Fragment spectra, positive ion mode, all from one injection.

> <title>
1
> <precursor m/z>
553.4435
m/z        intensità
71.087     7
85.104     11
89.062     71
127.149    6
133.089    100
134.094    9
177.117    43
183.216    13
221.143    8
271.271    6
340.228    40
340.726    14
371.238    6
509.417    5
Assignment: Ion formula probably C28H61N2O8+. This ion alone may not settle the call. Much of the strong signal is not assigned to this ion. Elutes at 7.5 min.

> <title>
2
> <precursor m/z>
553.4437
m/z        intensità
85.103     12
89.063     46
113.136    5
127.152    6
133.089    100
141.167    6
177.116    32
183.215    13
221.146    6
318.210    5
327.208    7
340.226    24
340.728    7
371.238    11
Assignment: Ion formula probably C28H61N2O8+. This ion alone may not settle the call. Elutes at 7.5 min.

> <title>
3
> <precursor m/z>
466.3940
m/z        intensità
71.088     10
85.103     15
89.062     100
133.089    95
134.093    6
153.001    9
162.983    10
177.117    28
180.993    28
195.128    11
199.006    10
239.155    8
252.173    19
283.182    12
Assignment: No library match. No formula scored well. Fragments with one fitting formula: 85.103 C6H13+. Elutes at 7.5 min.

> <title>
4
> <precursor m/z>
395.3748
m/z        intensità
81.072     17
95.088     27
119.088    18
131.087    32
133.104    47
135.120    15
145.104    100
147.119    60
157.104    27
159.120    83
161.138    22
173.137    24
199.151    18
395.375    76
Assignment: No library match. No formula scored well. Fragments with one fitting formula: 81.072 C6H9+. Elutes at 7.8 min.

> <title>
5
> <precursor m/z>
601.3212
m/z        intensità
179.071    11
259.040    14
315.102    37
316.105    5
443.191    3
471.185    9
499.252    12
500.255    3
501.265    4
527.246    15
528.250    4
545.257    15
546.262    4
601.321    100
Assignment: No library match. Tentative formulas, best first: C28H50NaO12+, score 0.14. Precursor loses C4H8 to 545.257. Elutes at 8.2 min.

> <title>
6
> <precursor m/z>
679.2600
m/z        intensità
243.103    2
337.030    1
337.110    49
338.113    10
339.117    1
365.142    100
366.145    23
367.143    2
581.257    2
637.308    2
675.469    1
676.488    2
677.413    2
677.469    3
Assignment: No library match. Tentative formulas, best first: C33H43O15+, score 0.37. Elutes at 8.4 min.

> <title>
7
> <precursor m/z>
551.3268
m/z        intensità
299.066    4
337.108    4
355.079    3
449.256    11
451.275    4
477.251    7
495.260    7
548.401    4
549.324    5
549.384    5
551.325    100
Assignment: Ion formula probably C33H44FN2O4+. A better scan would help confirm this. Elutes at 8.4 min.

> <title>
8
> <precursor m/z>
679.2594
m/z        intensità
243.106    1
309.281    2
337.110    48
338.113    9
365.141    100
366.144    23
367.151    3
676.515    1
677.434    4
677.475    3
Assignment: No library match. Tentative formulas, best first: C33H43O15+, score 0.35; C31H44NaO15+, score 0.10. Elutes at 8.5 min.

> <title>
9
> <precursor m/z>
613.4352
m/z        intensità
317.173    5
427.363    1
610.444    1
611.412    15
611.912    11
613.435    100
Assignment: Ion formula probably C32H62NaO9+. This ion alone may not settle the call. Elutes at 8.5 min.

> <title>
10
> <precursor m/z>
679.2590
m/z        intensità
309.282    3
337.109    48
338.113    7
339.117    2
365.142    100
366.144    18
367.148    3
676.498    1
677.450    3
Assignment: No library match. Tentative formulas, best first: C33H43O15+, score 0.39; C31H44NaO15+, score 0.09. Elutes at 8.5 min.

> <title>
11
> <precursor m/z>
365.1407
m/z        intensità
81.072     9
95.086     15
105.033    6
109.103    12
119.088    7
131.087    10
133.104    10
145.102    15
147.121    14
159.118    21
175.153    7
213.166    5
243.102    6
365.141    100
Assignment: Ion formula probably C22H21O5+. Elutes at 8.7 min.

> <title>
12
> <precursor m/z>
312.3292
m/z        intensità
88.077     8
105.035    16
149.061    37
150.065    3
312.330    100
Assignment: Composition C20H42NO+; not identified further. A better scan would help confirm this. Elutes at 8.9 min.

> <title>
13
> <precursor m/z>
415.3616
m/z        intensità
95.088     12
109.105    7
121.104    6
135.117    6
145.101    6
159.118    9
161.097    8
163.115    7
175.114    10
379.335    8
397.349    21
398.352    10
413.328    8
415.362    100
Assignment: C28H47O2+; most likely C28H46O2 as [M+H]+. No structure assigned. Elutes at 9.1 min.
Candidates for C28H46O2 [M+H]+, with the chance of each: 0.14 CC(C)C(C)CCC(C)C1CCC2C3C(C=O)=C4CC(O)CCC4(C)C3CCC12C | 0.08 7-Ketocampesterol, CC(C)C(C)CCC(C)C1CCC2C3C(=O)C=C4CC(O)CCC4(C)C3CCC12C | 0.05 CC(CCCC(C)(C)C)C1CCC2C3C(=O)C=C4CC(O)CCC4(C)C3CCC12C | 0.05 CCC(CCCC1CCC2C3C(=O)C=C4CC(O)CCC4(C)C3CCC12C)C(C)C | 0.68 none of these

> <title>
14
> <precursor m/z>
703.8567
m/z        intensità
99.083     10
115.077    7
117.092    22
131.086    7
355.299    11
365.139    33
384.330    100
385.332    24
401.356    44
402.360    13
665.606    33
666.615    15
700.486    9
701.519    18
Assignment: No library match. No formula scored well. Fragments with one fitting formula: 115.077 C6H11O2+. Elutes at 9.1 min.

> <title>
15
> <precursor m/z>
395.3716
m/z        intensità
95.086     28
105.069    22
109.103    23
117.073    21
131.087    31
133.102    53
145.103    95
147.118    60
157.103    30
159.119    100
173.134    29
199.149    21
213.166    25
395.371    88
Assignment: Ion formula probably C29H47+. Likely class: Steroids and steroid derivatives. A better scan would help confirm this. Elutes at 9.2 min.
Candidates, with the chance of each: 0.15 Ikshusterol, CCC(CCC(C)C1CCC2C3C(O)C=C4CC(O)CCC4(C)C3CCC12C)C(C)C as [M+H-2H2O]+ | 0.04 Stigmast-4-ene-3,6-diol, CCC(CCC(C)C1CCC2C3CC(O)C4=CC(O)CCC4(C)C3CCC12C)C(C)C as [M+H-2H2O]+ | 0.03 CCC(CCC(C)C1CCC2C3C=CC4=CC=CCC4(C)C3CCC12C)C(C)C as [M+H]+ | 0.78 none of these

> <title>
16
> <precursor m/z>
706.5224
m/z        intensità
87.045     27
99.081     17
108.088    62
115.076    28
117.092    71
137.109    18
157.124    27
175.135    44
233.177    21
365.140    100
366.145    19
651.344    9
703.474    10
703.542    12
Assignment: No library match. No formula scored well. Fragments with one fitting formula: 157.124 C9H17O2+, 137.109 C8H13N2+, 87.045 C4H7O2+. Elutes at 9.2 min.

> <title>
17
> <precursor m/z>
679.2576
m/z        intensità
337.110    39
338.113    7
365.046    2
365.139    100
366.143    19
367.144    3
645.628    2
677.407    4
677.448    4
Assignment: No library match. Tentative formulas, best first: C33H43O15+, score 0.26; C31H44NaO15+, score 0.08. Elutes at 9.3 min.

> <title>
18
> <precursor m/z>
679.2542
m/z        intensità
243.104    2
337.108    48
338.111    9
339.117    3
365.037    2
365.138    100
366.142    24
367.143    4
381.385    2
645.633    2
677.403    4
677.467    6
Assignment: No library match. Tentative formulas, best first: C40H39O10+, score 0.16. Elutes at 9.3 min.

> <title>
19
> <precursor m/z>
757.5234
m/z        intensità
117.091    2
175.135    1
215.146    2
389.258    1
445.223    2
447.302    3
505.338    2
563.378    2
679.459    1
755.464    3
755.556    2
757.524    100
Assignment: Ion formula probably C42H75N2NaO6P+. This ion alone may not settle the call. Elutes at 9.3 min.

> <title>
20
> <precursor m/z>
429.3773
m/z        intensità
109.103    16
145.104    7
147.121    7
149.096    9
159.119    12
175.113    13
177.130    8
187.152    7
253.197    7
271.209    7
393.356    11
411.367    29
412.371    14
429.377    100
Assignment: Tentatively CCC(CCC(C)C1CCC2C3C(=O)C=C4CC(O)CCC4(C)C3CCC12C)C(C)C or a related isomer (C29H48O2, [M+H]+). Elutes at 9.4 min.
Candidates for C29H48O2 [M+H]+, with the chance of each: 0.35 CCC(CCC(C)C1CCC2C3C(=O)C=C4CC(O)CCC4(C)C3CCC12C)C(C)C | 0.07 CCC(CCC(C)C1CCC2C3C(C=O)=C4CC(O)CCC4(C)C3CCC12C)C(C)C | 0.05 Stigmastane-3,6-dione, CCC(CCC(C)C1CCC2C3CC(=O)C4CC(=O)CCC4(C)C3CCC12C)C(C)C | 0.53 none of these

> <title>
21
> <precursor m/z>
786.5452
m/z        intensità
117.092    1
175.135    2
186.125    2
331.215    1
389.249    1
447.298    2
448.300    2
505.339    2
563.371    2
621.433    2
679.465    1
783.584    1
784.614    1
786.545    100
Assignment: Probably PC O-36:6, C44H78NO7P, as [M+Na]+. This ion alone may not settle the call. Elutes at 9.6 min.

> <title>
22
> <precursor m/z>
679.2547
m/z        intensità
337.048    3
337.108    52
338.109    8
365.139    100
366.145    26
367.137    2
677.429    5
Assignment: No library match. Tentative formulas, best first: C40H39O10+, score 0.13. Elutes at 9.9 min.

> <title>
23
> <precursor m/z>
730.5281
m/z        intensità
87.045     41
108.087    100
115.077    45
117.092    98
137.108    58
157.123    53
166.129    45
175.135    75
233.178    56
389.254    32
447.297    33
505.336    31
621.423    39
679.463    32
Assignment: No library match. No formula scored well. Fragments with one fitting formula: 137.108 C8H13N2+, 115.077 C6H11O2+, 87.045 C4H7O2+. Elutes at 9.9 min.

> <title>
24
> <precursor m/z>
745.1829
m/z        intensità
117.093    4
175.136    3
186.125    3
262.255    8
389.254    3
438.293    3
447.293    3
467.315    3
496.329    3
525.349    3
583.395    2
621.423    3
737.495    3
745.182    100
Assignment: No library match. No formula scored well. Fragments with one fitting formula: 117.093 C6H13O2+. Elutes at 9.9 min.

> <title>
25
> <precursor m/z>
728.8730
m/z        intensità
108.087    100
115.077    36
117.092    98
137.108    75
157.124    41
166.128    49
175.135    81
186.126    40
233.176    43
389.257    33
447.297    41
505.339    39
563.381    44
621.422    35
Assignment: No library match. No formula scored well. Fragments with one fitting formula: 157.124 C9H17O2+, 115.077 C6H11O2+. Elutes at 10.0 min.

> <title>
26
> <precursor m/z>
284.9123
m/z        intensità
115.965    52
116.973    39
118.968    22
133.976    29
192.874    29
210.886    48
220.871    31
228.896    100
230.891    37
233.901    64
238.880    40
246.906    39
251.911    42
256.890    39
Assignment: Reads as inorganic or metal-containing ion. Elutes at 10.7 min.

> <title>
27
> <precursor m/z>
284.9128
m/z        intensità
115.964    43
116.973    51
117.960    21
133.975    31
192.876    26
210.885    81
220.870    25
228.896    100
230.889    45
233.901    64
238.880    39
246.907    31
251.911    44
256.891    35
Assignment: Reads as inorganic or metal-containing ion. Elutes at 11.3 min.

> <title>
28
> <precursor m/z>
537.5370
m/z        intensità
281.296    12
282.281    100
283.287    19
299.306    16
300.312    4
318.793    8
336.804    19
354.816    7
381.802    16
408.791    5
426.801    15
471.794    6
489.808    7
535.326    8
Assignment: Tentatively N-[2-(hexadecanoylamino)ethyl]hexadecanamide, CCCCCCCCCCCCCCCC(=O)NCCNC(=O)CCCCCCCCCCCCCCC or a related isomer (C34H68N2O2, [M+H]+). Likely class: Fatty Acyls. Elutes at 11.3 min.
Candidates for C34H68N2O2 [M+H]+, with the chance of each: 0.66 N-[2-(hexadecanoylamino)ethyl]hexadecanamide, CCCCCCCCCCCCCCCC(=O)NCCNC(=O)CCCCCCCCCCCCCCC | 0.34 none of these

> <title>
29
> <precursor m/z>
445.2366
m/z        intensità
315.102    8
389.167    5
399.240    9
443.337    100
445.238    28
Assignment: Ion formula probably C20H39NaO7P+. This ion alone may not settle the call. Much of the strong signal is not assigned to this ion. Elutes at 11.6 min.

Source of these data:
Organism or sample type: Homo sapiens
Acquired on: maXis
Preparation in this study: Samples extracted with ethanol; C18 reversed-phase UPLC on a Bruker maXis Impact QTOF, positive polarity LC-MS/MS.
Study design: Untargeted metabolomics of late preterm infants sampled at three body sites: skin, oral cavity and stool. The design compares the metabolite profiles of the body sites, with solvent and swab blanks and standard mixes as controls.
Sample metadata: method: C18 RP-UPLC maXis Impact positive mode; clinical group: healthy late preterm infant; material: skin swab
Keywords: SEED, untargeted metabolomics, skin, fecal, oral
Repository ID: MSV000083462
